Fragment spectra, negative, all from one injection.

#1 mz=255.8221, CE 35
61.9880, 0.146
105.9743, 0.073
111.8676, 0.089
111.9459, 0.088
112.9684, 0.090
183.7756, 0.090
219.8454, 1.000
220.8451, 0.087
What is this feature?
Reads as inorganic or metal-containing ion. Confidence 0.80. RT = 14.0 min

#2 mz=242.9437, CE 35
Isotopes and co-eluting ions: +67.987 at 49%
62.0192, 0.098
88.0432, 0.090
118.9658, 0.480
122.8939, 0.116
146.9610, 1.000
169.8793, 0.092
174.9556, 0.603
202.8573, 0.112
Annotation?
Reads as inorganic or metal-containing ion. A better scan would help confirm this. Confidence 0.78. RT = 14.0 min

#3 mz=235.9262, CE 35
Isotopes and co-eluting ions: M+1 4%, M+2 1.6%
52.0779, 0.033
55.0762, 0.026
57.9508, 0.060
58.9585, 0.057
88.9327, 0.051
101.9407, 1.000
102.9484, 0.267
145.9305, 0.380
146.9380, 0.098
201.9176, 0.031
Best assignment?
Reads as inorganic or metal-containing ion. Confidence 0.80. RT = 14.0 min

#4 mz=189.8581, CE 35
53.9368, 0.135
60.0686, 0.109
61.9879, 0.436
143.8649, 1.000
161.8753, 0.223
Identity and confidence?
Reads as inorganic or metal-containing ion. A better scan would help confirm this. Confidence 0.78. RT = 14.0 min

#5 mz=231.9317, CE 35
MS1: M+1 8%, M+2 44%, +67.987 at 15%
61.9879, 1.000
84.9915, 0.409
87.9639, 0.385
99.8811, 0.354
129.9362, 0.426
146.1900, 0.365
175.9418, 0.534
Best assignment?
Reads as inorganic or metal-containing ion. Confidence 0.65. RT = 14.0 min

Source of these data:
Organism: Vibrio cholerae
Instrument: Thermo Fusion Orbitrap
Strain: N16961 background
Method: rp neg
Material: bacterial cells
Data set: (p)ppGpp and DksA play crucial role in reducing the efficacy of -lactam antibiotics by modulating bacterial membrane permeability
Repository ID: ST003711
